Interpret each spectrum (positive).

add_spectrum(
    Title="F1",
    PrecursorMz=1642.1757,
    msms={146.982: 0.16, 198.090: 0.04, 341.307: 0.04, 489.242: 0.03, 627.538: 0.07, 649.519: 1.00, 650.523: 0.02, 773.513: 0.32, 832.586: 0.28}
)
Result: Tentative composition C92H168N2NaO16P2+. Another ion of the same compound would help confirm this. Some main peaks are unassigned, so the spectrum may be mixed. It comes off at 10.8 min. CE 27.5.

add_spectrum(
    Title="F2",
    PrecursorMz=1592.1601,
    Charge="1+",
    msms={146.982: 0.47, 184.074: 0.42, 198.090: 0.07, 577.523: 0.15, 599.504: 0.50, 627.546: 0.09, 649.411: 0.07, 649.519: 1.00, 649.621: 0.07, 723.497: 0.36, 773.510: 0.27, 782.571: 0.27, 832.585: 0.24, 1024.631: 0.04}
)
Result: Tentative composition C90H165N2O16P2+. Another ion of the same compound would help confirm this. Some main peaks are unassigned, so the spectrum may be mixed. It comes off at 10.8 min. CE 27.5.

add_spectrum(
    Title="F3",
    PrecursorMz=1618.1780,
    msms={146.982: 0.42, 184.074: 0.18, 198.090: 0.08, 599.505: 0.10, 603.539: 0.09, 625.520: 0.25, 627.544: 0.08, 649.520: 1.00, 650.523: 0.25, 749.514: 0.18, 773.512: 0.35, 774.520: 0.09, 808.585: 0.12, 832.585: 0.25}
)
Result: Tentative composition C90H168N2NaO16P2+. Another ion of the same compound would help confirm this. Some main peaks are unassigned, so the spectrum may be mixed. It comes off at 10.8 min. CE 27.5.

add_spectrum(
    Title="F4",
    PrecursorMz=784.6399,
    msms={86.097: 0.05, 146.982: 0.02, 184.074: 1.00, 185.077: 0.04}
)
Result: Likely the lipid SM 40:3;O2 (C45H87N2O6P, [M+H]+). The selected precursor is its M+1 isotope peak. The spectrum may be mixed. It comes off at 10.9 min. CE 27.5.

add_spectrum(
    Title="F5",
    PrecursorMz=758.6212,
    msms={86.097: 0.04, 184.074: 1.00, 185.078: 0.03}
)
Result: Tentative composition C43H86N2O6P+. The selected precursor is its M+1 isotope peak. The spectrum may be mixed. It comes off at 10.9 min. CE 27.5.

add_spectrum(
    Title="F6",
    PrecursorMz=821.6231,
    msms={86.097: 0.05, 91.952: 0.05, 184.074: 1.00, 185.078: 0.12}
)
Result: Likely the lipid PC O-40:6 (C48H86NO7P, [M+H]+). The selected precursor is its M+1 isotope peak. It comes off at 10.9 min. CE 27.5.

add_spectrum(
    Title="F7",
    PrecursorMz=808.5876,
    msms={86.097: (0.18, "C5H12N+"), 91.953: 0.29, 146.982: (0.60, "C2H5NaO4P+"), 184.074: 1.00, 261.065: 0.03, 360.117: 0.03, 418.180: 0.04, 506.876: 0.05, 569.421: 0.04, 603.534: 0.13, 625.517: 0.23, 710.653: 0.03, 749.510: (0.06, "C41H75NaO8P+ loss of C3H9N")}
)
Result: Tentative composition C44H84NNaO8P+. Likely class: Glycerophospholipids. This scan alone may not settle the call. It comes off at 10.9 min. CE 27.5.

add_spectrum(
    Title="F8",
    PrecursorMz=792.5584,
    msms={57.070: (0.31, "C4H9+"), 67.055: (0.20, "C5H7+"), 71.086: (0.30, "C5H11+"), 79.055: (0.17, "C6H7+"), 81.070: (0.38, "C6H9+"), 85.102: (0.23, "C6H13+"), 91.055: (0.26, "C7H7+"), 91.949: 0.32, 93.070: (0.21, "C7H9+"), 95.086: (0.40, "C7H11+"), 109.102: (0.27, "C8H13+"), 131.086: (0.18, "C10H11+"), 184.074: (0.56, "C5H15NO4P+"), 651.536: (1.00, "C43H71O4+ loss of C2H8NO4P")}
)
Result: Tentative composition C45H79NO8P+. Likely class: Glycerophospholipids. It comes off at 10.9 min. CE 27.5.

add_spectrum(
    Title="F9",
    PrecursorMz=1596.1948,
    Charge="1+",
    msms={125.000: 0.03, 184.074: (1.00, "C5H15NO4P+"), 786.608: 0.02, 810.598: 0.02}
)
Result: Tentative composition C90H169N2O16P2+. It comes off at 11.0 min. CE 27.5.

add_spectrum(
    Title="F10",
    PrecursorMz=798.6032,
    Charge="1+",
    msms={86.097: (0.04, "C5H12N+"), 184.074: (1.00, "C5H15NO4P+")}
)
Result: Tentative composition C45H85NO8P+. It comes off at 11.0 min. CE 27.5.

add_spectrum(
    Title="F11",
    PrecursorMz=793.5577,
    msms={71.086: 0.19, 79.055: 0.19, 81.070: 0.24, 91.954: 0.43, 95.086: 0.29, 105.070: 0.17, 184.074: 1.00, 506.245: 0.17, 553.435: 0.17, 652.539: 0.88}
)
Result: Tentative composition C45H79NO8P+. Likely class: Glycerophospholipids. The selected precursor is its M+1 isotope peak. It comes off at 11.0 min. CE 27.5.

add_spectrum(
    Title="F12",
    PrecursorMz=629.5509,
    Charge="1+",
    msms={57.070: (0.61, "C4H9+"), 67.055: (0.33, "C5H7+"), 71.086: (0.59, "C5H11+"), 79.055: (0.23, "C6H7+"), 81.070: (0.52, "C6H9+"), 83.086: (0.27, "C6H11+"), 85.102: (0.41, "C6H13+"), 93.070: (0.48, "C7H9+"), 95.086: (0.69, "C7H11+"), 97.102: (0.25, "C7H13+"), 107.086: (0.31, "C8H11+"), 109.102: (0.37, "C8H13+"), 121.102: (0.31, "C9H13+"), 341.306: (1.00, "C21H41O3+")}
)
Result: Tentative composition C41H73O4+. It comes off at 11.0 min. CE 27.5.

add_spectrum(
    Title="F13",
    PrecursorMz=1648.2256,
    msms={125.000: 0.04, 146.982: 0.03, 184.074: (1.00, "C5H15NO4P+"), 185.078: 0.09, 198.090: (0.05, "C6H17NO4P+"), 506.365: 0.02, 526.334: 0.03, 649.522: 0.05, 650.527: 0.04, 651.530: 0.02, 832.593: 0.02, 1494.515: 0.02}
)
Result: Tentative composition C94H173N2O16P2+. It comes off at 11.0 min. CE 27.5.

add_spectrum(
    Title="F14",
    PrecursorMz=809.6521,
    msms={86.097: (0.16, "C5H12N+"), 146.982: 0.41, 184.074: (1.00, "C5H15NO4P+"), 604.540: 0.07, 625.518: 0.03, 626.522: 0.19, 750.519: 0.04}
)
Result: C47H90N2O6P+; most likely C47H89N2O6P as [M+H]+. No structure assigned. This scan alone may not settle the call. The spectrum may be mixed. It comes off at 11.1 min. CE 27.5.

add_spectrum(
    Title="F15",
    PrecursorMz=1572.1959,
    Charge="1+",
    msms={125.000: 0.03, 184.074: (1.00, "C5H15NO4P+"), 786.603: 0.05}
)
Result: Lipid PC 36:2 (C44H84NO8P, [2M+H]+); chains and positions are not fixed. Another ion of the same compound would help confirm this. It comes off at 11.1 min. CE 27.5.

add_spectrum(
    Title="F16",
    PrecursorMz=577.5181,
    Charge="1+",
    msms={57.070: (0.44, "C4H9+"), 67.054: (0.19, "C5H7+"), 69.070: (0.30, "C5H9+"), 71.086: (0.37, "C5H11+"), 81.070: (0.38, "C6H9+"), 83.086: (0.38, "C6H11+"), 85.102: (0.26, "C6H13+"), 91.952: 1.00, 95.086: (0.59, "C7H11+"), 97.102: (0.22, "C7H13+"), 109.102: (0.35, "C8H13+"), 123.118: (0.17, "C9H15+"), 135.118: (0.29, "C10H15+"), 577.523: (0.32, "precursor")}
)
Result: Tentative composition C37H69O4+. It comes off at 11.2 min. CE 27.5.

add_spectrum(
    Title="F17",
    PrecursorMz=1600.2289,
    msms={125.000: 0.04, 184.074: (1.00, "C5H15NO4P+"), 185.077: 0.12, 198.090: (0.04, "C6H17NO4P+"), 502.332: 0.05, 506.368: 0.03}
)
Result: Tentative composition C90H173N2O16P2+. It comes off at 11.3 min. CE 27.5.

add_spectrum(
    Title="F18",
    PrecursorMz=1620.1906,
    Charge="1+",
    msms={146.982: (0.20, "C3HNO6+•"), 174.487: 0.06, 184.074: (1.00, "C5H15NO4P+"), 311.683: 0.06, 477.686: 0.07, 625.520: 0.20, 626.522: 0.13, 649.511: 0.09, 650.523: 0.16, 651.531: 0.16, 749.504: 0.13, 830.553: 0.08, 834.605: 0.11, 899.001: 0.07}
)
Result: Likely the lipid PC 38:4 (C46H84NO8P, [2M+H]+). Another ion of the same compound would help confirm this. It comes off at 11.3 min. CE 27.5.

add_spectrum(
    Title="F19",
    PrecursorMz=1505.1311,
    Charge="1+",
    msms={184.074: (1.00, "C5H15NO4P+"), 185.077: 0.06, 191.693: 0.06, 583.070: 0.06, 608.317: 0.05, 638.469: 0.05}
)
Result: Tentative composition C82H160N3O16P2+. It comes off at 11.3 min. CE 27.5.

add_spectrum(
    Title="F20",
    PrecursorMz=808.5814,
    msms={57.070: 0.02, 71.086: 0.03, 81.070: 0.03, 86.097: (0.33, "C5H12N+"), 91.952: 0.02, 95.086: (0.04, "C7H11+"), 109.102: 0.03, 146.982: (1.00, "C2H5NaO4P+"), 184.074: 0.07, 465.238: 0.03, 603.537: 0.19, 625.519: 0.49, 749.512: (0.10, "C41H75NaO8P+ loss of C3H9N"), 808.582: (0.03, "precursor")}
)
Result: Tentative composition C44H84NNaO8P+. Likely class: Glycerophospholipids. It comes off at 11.3 min. CE 27.5.

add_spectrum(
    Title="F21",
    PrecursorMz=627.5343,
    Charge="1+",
    msms={57.070: (0.73, "C4H9+"), 67.055: (0.37, "C5H7+"), 71.086: (0.62, "C5H11+"), 79.054: (0.27, "C6H7+"), 81.070: (0.48, "C6H9+"), 83.086: (0.33, "C6H11+"), 85.102: (0.50, "C6H13+"), 91.055: (0.42, "C7H7+"), 95.086: (0.88, "C7H11+"), 105.070: (0.29, "C8H9+"), 109.102: (0.31, "C8H13+"), 119.086: (0.44, "C9H11+"), 133.102: (0.38, "C10H13+"), 341.306: (1.00, "C21H41O3+")}
)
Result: Tentative composition C41H71O4+. It comes off at 11.3 min. CE 27.5.

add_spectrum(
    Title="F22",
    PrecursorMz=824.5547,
    msms={86.097: (0.09, "C5H12N+"), 91.953: 0.09, 162.956: (0.12, "C2H5KO4P+"), 184.074: 1.00}
)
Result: Tentatively the lipid PC 36:2 (C44H84NO8P, [M+K]+). Another ion of the same compound would help confirm this. The spectrum may be mixed. It comes off at 11.3 min. CE 27.5.

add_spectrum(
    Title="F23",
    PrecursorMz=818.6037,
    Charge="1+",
    msms={86.097: (0.05, "C5H12N+"), 184.074: (1.00, "C5H15NO4P+")}
)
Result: C48H85NO7P+; most likely C48H84NO7P as [M+H]+. No structure assigned. Likely class: Glycerophospholipids. It comes off at 11.4 min. CE 27.5.

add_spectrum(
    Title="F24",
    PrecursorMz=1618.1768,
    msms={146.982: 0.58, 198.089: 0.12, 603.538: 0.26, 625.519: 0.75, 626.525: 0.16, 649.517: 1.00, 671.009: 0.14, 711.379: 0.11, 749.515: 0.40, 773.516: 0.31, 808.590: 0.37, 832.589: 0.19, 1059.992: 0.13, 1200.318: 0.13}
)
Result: Tentative composition C90H168N2NaO16P2+. Another ion of the same compound would help confirm this. Some main peaks are unassigned, so the spectrum may be mixed. It comes off at 11.4 min. CE 27.5.

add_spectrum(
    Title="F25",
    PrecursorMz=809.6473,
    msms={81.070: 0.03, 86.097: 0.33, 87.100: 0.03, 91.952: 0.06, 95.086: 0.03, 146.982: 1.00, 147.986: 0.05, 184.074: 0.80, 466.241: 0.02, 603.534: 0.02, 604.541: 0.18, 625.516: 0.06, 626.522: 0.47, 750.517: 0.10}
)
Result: Tentative composition C47H90N2O6P+. Another ion of the same compound would help confirm this. The spectrum may be mixed. It comes off at 11.5 min. CE 27.5.

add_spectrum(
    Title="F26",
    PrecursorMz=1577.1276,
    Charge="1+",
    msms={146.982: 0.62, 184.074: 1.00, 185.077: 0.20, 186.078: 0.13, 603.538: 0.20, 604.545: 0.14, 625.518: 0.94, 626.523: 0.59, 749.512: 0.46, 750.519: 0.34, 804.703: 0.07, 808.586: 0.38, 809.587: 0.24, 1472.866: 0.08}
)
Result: Tentative composition C88H160N3O16P2+. Another ion of the same compound would help confirm this. Some main peaks are unassigned, so the spectrum may be mixed. It comes off at 11.5 min. CE 27.5.

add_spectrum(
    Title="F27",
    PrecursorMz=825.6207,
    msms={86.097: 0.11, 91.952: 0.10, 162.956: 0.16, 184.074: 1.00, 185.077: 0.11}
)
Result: Tentative composition C47H87NO8P+. It comes off at 11.5 min. CE 27.5.

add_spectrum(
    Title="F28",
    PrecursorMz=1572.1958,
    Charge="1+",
    msms={125.000: 0.02, 184.074: (1.00, "C5H15NO4P+"), 786.602: 0.06}
)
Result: Likely the lipid PC 36:2 (C44H84NO8P, [2M+H]+). Another ion of the same compound would help confirm this. It comes off at 11.5 min. CE 27.5.

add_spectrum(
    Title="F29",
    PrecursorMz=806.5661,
    msms={86.097: (0.10, "C5H12N+"), 91.949: 0.11, 91.955: 0.06, 146.983: 0.13, 184.074: (1.00, "C5H15NO4P+"), 269.950: 0.03, 623.501: 0.08}
)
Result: C46H81NO8P+; most likely C46H80NO8P as [M+H]+. No structure assigned. Likely class: Glycerophospholipids. It comes off at 11.5 min. CE 27.5.

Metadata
Acquired on: Thermo Q Exactive Orbitrap
Study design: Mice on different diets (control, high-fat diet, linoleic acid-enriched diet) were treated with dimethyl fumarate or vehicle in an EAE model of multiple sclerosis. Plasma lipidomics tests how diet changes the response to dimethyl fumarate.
Sample metadata: run type: pooled QC; material: Blood (plasma); chromatography: Reversed phase; Thermo Acclaim C30 (150 x 2.1mm,3um)
Dataset: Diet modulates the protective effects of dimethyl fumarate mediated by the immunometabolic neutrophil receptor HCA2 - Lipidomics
